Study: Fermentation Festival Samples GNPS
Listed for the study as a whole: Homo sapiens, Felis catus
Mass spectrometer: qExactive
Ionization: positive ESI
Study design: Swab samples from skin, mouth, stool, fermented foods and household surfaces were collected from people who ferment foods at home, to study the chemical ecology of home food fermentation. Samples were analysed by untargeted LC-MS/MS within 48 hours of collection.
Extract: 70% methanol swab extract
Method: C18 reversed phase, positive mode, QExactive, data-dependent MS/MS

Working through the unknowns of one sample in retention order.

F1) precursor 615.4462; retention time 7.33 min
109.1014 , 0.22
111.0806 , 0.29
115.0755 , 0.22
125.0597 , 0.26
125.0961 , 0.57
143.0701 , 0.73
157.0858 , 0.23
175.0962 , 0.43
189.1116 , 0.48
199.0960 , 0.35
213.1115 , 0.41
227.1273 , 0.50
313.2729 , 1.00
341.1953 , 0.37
Small ions: 157.0858 C8H13O3+, 143.0701 C7H11O3+, 125.0961 C8H13O+, 125.0597 C7H9O2+, 115.0755 C6H11O2+, 111.0806 C7H11O+, 109.1014 C8H13+.

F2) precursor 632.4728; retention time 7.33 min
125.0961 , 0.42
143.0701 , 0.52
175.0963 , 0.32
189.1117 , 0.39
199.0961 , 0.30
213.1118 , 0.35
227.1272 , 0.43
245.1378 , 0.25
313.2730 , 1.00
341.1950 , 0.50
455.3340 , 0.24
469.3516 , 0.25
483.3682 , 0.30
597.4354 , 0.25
Small ions: 143.0701 C7H11O3+, 125.0961 C8H13O+.

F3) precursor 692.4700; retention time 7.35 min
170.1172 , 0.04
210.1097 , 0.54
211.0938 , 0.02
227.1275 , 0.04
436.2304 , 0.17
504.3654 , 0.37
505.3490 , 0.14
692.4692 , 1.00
Not annotated.

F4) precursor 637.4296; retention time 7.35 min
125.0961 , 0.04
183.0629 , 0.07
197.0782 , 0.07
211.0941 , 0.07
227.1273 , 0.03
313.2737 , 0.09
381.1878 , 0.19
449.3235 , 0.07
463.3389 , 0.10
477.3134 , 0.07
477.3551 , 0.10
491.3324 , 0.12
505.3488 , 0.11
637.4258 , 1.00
Small ions: 125.0961 C8H13O+.

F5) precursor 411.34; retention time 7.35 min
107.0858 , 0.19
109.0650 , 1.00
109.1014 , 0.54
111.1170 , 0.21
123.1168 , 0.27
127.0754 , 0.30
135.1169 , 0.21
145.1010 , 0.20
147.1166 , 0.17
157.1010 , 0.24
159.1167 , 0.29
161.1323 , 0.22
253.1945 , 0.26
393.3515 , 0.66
Small ions: 161.1323 C12H17+, 159.1167 C12H15+, 157.1010 C12H13+, 147.1166 C11H15+, 145.1010 C11H13+, 135.1169 C10H15+, 127.0754 C7H11O2+, 123.1168 C9H15+, 111.1170 C8H15+, 109.1014 C8H13+, 109.0650 C7H9O+, 107.0858 C8H11+.

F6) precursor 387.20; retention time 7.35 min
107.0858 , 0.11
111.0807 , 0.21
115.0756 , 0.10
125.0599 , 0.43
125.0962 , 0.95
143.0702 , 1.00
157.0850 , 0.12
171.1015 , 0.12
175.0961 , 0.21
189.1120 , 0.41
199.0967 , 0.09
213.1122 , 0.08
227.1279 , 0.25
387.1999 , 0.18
Small ions: 171.1015 C9H15O3+, 143.0702 C7H11O3+, 125.0962 C8H13O+, 125.0599 C7H9O2+, 115.0756 C6H11O2+, 111.0807 C7H11O+, 107.0858 C8H11+.

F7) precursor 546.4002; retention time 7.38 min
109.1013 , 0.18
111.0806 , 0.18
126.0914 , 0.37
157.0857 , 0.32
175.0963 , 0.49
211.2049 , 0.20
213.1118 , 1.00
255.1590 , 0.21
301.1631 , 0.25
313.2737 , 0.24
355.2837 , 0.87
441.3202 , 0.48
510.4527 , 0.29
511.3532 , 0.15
Small ions: 157.0857 C8H13O3+, 126.0914 C7H12NO+, 111.0806 C7H11O+, 109.1013 C8H13+.

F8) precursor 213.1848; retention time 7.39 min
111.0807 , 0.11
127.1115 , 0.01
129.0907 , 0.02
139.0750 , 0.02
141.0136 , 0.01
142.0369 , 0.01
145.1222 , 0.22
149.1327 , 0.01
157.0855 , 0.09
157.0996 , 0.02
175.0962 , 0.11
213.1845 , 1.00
Small ions: 145.1222 C8H17O2+, 129.0907 C7H13O2+, 127.1115 C8H15O+, 111.0807 C7H11O+.

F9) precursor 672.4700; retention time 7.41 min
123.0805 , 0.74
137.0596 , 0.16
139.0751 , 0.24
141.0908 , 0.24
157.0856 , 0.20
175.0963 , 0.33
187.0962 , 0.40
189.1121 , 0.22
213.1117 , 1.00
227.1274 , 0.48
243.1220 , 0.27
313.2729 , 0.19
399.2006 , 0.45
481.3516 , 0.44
Small ions: 157.0856 C8H13O3+, 141.0908 C8H13O2+, 123.0805 C8H11O+.

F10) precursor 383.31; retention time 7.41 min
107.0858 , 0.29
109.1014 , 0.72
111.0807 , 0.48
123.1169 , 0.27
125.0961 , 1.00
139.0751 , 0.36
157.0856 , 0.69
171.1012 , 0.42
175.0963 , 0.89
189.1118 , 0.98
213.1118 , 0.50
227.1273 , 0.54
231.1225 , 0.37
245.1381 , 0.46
Small ions: 157.0856 C8H13O3+, 125.0961 C8H13O+, 123.1169 C9H15+, 111.0807 C7H11O+, 109.1014 C8H13+, 107.0858 C8H11+.

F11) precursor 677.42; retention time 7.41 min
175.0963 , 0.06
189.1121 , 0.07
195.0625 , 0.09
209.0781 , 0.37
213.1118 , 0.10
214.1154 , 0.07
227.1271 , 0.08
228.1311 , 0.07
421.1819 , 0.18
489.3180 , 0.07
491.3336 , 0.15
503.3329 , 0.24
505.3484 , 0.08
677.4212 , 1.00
Not annotated.

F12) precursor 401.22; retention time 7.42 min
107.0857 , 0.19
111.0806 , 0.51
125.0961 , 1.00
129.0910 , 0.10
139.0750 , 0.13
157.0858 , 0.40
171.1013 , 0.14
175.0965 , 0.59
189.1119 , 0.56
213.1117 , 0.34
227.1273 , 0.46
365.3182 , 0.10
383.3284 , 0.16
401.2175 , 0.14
Small ions: 171.1013 C9H15O3+, 157.0858 C8H13O3+, 129.0910 C7H13O2+, 125.0961 C8H13O+, 111.0806 C7H11O+, 107.0857 C8H11+.

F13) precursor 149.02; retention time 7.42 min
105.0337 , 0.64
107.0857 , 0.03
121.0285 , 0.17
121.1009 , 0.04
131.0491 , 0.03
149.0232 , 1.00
Not annotated.

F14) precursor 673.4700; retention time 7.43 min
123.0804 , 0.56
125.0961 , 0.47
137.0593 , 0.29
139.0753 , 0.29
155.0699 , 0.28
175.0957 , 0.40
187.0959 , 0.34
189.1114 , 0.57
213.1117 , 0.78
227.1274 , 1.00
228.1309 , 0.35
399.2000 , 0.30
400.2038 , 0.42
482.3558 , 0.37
Small ions: 125.0961 C8H13O+, 123.0804 C8H11O+.

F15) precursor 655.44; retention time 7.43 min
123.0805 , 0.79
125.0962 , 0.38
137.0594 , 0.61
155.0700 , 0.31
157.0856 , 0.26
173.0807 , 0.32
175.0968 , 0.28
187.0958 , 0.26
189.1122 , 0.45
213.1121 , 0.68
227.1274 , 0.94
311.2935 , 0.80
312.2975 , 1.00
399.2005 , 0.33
Small ions: 157.0856 C8H13O3+, 155.0700 C8H11O3+, 125.0962 C8H13O+, 123.0805 C8H11O+.

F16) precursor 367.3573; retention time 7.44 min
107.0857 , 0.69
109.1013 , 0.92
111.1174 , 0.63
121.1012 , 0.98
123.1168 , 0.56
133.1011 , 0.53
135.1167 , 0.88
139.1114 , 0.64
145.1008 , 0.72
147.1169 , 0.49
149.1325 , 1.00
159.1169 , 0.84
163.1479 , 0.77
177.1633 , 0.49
Small ions: 163.1479 C12H19+, 159.1169 C12H15+, 149.1325 C11H17+, 147.1169 C11H15+, 145.1008 C11H13+, 139.1114 C9H15O+, 135.1167 C10H15+, 133.1011 C10H13+, 123.1168 C9H15+, 121.1012 C9H13+, 111.1174 C8H15+, 109.1013 C8H13+, 107.0857 C8H11+.

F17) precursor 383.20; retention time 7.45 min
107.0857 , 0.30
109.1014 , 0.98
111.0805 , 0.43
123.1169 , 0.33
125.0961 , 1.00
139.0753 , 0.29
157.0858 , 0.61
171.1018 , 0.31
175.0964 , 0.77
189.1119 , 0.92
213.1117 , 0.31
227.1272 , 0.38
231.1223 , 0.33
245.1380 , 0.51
Small ions: 171.1018 C9H15O3+, 157.0858 C8H13O3+, 125.0961 C8H13O+, 123.1169 C9H15+, 111.0805 C7H11O+, 109.1014 C8H13+, 107.0857 C8H11+.

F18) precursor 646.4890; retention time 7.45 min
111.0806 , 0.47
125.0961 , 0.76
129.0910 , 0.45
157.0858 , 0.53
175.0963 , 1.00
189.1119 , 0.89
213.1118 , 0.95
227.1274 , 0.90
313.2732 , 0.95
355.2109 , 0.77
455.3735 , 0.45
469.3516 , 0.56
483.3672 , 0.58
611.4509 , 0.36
Small ions: 157.0858 C8H13O3+, 129.0910 C7H13O2+, 125.0961 C8H13O+, 111.0806 C7H11O+.

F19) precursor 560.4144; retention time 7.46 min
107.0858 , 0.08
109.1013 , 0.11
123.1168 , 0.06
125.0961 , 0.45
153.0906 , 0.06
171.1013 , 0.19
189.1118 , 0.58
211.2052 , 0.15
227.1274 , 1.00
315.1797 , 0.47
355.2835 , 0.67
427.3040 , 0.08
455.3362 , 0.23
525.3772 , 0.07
Small ions: 171.1013 C9H15O3+, 125.0961 C8H13O+, 123.1168 C9H15+, 109.1013 C8H13+, 107.0858 C8H11+.

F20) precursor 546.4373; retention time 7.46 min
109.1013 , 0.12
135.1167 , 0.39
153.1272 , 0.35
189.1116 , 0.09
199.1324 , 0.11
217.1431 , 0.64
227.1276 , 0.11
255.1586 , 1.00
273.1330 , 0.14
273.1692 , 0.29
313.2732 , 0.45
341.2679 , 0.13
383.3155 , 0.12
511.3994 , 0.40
Small ions: 153.1272 C10H17O+, 135.1167 C10H15+, 109.1013 C8H13+.

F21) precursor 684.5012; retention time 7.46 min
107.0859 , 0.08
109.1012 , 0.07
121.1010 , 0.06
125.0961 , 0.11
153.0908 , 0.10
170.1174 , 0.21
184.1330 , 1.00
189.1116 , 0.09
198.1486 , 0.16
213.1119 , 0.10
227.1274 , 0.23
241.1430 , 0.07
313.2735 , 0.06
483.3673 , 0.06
Small ions: 170.1174 C9H16NO2+, 125.0961 C8H13O+, 121.1010 C9H13+, 109.1012 C8H13+, 107.0859 C8H11+.

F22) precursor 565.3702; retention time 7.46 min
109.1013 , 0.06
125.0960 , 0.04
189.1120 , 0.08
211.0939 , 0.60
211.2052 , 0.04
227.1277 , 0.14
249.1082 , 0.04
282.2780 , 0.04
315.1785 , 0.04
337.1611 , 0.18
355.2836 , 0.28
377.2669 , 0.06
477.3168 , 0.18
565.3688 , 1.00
Small ions: 125.0960 C8H13O+, 109.1013 C8H13+.

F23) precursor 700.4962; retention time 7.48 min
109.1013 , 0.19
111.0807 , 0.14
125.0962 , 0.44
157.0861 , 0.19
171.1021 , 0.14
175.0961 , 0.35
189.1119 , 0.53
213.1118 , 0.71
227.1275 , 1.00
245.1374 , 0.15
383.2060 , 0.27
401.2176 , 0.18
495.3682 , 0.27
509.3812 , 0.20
Small ions: 171.1021 C9H15O3+, 157.0861 C8H13O3+, 125.0962 C8H13O+, 111.0807 C7H11O+, 109.1013 C8H13+.

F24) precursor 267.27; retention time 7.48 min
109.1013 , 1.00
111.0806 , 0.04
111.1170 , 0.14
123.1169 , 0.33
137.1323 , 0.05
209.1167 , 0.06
Small ions: 137.1323 C10H17+, 123.1169 C9H15+, 111.1170 C8H15+, 109.1013 C8H13+.

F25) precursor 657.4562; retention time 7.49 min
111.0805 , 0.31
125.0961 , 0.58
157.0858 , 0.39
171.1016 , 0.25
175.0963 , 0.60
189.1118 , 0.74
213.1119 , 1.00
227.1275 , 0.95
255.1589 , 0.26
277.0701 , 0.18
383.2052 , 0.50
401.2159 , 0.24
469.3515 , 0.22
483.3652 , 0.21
Small ions: 171.1016 C9H15O3+, 157.0858 C8H13O3+, 125.0961 C8H13O+, 111.0805 C7H11O+.

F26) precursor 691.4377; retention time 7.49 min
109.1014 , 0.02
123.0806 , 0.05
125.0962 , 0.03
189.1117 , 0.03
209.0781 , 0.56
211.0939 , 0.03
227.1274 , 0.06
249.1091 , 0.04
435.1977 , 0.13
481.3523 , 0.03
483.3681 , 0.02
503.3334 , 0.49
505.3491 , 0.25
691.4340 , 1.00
Small ions: 123.0806 C8H11O+.

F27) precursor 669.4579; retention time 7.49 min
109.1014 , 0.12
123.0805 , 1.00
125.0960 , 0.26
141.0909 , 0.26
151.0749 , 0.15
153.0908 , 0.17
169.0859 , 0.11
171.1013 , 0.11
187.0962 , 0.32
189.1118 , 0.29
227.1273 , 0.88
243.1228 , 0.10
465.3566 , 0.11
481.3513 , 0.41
Small ions: 171.1013 C9H15O3+, 141.0909 C8H13O2+, 125.0960 C8H13O+, 123.0805 C8H11O+, 109.1014 C8H13+.

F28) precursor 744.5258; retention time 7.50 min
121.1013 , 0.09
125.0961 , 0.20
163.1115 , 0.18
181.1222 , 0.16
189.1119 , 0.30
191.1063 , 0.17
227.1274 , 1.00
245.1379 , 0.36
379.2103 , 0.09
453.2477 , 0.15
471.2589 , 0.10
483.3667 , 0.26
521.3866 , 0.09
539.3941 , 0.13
Small ions: 163.1115 C11H15O+, 125.0961 C8H13O+, 121.1013 C9H13+.

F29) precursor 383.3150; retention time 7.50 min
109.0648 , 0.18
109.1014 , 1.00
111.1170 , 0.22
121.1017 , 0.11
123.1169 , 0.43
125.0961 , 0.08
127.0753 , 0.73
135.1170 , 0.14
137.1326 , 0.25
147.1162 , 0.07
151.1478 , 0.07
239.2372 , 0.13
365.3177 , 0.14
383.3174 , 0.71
Small ions: 151.1478 C11H19+, 147.1162 C11H15+, 137.1326 C10H17+, 135.1170 C10H15+, 127.0753 C7H11O2+, 125.0961 C8H13O+, 123.1169 C9H15+, 121.1017 C9H13+, 111.1170 C8H15+, 109.1014 C8H13+, 109.0648 C7H9O+.
